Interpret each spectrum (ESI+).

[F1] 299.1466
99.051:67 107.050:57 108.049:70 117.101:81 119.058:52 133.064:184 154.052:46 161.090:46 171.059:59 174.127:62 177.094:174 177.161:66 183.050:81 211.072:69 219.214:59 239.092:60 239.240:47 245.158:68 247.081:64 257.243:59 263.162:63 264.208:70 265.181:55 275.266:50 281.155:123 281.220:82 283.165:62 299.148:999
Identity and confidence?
Tentative composition C15H23O6+. The call may need more than this one scan. tR 3.7 min.

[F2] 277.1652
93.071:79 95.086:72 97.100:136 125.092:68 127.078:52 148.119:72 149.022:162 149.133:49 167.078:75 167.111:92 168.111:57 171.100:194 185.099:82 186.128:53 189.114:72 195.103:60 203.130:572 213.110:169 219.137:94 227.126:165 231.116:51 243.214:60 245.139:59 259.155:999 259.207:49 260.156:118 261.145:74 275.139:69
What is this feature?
Precursor loses H2O to 259.155. Peaks explained: 259.155 C14H19N4O+, 203.130 C11H15N4+, 93.071 C7H9+. Tentative composition C14H21N4O2+. Estimated probability 0.58. tR 3.7 min.

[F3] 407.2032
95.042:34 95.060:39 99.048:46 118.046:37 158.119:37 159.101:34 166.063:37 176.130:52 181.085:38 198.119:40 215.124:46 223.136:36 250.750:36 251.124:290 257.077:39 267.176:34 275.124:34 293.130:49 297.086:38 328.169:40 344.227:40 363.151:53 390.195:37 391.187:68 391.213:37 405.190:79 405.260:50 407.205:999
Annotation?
Tentative composition C22H31O7+. A better scan would help confirm this. tR 3.7 min.

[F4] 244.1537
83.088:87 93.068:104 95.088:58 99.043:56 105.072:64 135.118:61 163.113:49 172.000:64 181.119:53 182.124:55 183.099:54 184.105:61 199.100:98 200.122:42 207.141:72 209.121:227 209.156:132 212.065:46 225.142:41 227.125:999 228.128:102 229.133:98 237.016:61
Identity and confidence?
Assigned ions: 135.118 C10H15+, 99.043 C5H7O2+. Tentative composition C12H22NO4+. tR 3.7 min.

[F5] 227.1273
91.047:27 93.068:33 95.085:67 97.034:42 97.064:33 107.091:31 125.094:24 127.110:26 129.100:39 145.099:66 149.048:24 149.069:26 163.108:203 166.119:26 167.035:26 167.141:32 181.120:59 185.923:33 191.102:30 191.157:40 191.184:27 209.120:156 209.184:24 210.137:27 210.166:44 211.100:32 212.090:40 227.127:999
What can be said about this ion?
Precursor loses C5H8O4 to 95.085. Tentative composition C12H19O4+. tR 3.7 min.

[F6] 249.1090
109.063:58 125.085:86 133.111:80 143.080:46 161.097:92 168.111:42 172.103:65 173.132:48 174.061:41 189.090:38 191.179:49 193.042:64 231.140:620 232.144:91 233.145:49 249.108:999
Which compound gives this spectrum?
Tentative composition C12H18NaO4+. A better scan would help confirm this. tR 3.7 min.

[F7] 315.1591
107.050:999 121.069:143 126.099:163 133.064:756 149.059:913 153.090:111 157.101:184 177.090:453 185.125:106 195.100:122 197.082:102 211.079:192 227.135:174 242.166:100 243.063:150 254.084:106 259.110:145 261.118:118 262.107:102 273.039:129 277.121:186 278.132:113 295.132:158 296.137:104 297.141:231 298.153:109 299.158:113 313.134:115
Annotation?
Fragments: 149.059 C9H9O2+, 107.050 C7H7O+. C19H23O4+; most likely C19H22O4 as [M+H]+. No structure assigned. Estimated probability 0.83. tR 3.7 min.
Possible structures for C19H22O4 [M+H]+ (probability): Platyphyllonol, O=C(CCc1ccc(O)cc1)CC(O)CCc1ccc(O)cc1 0.14 | none of these 0.86

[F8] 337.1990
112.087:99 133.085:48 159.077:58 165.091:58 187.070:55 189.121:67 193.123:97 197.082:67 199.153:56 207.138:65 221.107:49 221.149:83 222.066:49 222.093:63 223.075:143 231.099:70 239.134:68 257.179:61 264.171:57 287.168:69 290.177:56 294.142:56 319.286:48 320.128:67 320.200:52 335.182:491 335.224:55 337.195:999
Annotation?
Unknown. tR 3.7 min.

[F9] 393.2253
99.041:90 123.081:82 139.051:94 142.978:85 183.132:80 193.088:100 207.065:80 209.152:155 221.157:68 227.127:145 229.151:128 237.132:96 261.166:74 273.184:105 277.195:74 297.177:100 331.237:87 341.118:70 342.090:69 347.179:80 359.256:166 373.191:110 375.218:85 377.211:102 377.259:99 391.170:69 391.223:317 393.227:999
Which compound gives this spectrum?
Precursor loses H2O to 375.218. Tentative composition C20H34NaO6+. A better scan would help confirm this. tR 3.7 min.

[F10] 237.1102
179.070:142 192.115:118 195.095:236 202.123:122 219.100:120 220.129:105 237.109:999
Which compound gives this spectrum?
Precursor loses H2O to 219.100. Tentative composition C11H18NaO4+. A better scan would help confirm this. tR 3.8 min.

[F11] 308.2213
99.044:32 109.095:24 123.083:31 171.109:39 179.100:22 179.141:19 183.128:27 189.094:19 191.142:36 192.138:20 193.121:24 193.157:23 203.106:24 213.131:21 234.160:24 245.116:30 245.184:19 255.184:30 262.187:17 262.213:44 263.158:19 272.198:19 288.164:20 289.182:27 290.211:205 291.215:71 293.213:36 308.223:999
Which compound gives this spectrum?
Precursor loses H2O to 290.211. Peaks explained: 290.211 C18H28NO2+, 191.142 C13H19O+, 99.044 C5H7O2+. C18H30NO3+; most likely C18H29NO3 as [M+H]+. No structure assigned. tR 3.8 min.

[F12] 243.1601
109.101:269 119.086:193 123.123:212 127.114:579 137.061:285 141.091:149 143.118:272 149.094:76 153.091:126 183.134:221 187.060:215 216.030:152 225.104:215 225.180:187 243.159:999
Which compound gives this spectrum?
Tentative composition C13H23O4+. A better scan would help confirm this. Much of the strong signal is not assigned to this ion. tR 3.8 min.

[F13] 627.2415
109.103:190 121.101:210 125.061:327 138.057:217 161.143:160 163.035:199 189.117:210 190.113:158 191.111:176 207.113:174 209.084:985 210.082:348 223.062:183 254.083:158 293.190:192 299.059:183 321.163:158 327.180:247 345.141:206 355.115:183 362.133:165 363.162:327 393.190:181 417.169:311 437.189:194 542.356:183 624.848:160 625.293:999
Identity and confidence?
Tentative composition C33H39O12+. A better scan would help confirm this. Much of the strong signal is not assigned to this ion. tR 3.8 min.

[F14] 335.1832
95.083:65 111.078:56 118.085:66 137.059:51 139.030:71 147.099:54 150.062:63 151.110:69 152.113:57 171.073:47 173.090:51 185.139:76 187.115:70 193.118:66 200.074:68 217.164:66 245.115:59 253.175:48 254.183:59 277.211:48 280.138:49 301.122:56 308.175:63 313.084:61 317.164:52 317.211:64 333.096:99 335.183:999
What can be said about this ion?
Tentative composition C17H28NaO5+. A better scan would help confirm this. tR 3.8 min.

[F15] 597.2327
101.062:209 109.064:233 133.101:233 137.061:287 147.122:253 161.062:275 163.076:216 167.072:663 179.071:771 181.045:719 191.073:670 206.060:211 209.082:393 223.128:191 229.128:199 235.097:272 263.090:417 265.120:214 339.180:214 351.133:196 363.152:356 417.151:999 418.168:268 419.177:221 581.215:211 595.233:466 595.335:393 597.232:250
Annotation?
Tentative composition C32H37O11+. A better scan would help confirm this. tR 3.9 min.

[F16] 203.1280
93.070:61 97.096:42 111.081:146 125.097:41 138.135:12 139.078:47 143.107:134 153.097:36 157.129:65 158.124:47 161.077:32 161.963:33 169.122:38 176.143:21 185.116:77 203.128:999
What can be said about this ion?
Precursor loses C2H4O2 to 143.107. Fragment formulas: 143.107 C8H15O2+, 125.097 C8H13O+, 111.081 C7H11O+, 93.070 C7H9+. Composition C10H19O4+; not identified further. tR 3.9 min.

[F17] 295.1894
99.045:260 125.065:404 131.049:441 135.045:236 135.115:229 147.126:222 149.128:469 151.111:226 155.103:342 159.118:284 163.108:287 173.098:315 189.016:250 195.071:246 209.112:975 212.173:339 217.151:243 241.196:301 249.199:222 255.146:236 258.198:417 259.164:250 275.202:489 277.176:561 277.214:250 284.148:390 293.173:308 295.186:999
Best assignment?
Small ions: 159.118 C12H15+, 149.128 C6H17N2O2+. tR 3.9 min.

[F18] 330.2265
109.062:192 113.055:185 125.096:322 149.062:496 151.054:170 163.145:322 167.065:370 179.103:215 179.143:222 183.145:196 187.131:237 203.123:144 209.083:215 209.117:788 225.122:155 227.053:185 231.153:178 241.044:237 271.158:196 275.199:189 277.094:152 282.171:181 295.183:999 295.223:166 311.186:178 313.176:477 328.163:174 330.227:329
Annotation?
Fragments: 282.171 C15H24NO4+, 187.131 C10H19O3+, 179.143 C12H19O+, 125.096 C8H13O+. Tentative composition C17H32NO5+. Much of the strong signal is not assigned to this ion. tR 3.9 min.

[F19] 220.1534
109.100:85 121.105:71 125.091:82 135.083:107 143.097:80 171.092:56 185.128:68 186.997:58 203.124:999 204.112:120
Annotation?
Tentative composition C10H22NO4+. tR 3.9 min.

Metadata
Organism or sample type: Homo sapiens
Instrument: maXis
Preparation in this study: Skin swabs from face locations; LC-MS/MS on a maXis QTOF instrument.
Material: facial skin swab
Treatment: Colgate facial cleanser
Time: day 1, 4 hours after first use
Dataset: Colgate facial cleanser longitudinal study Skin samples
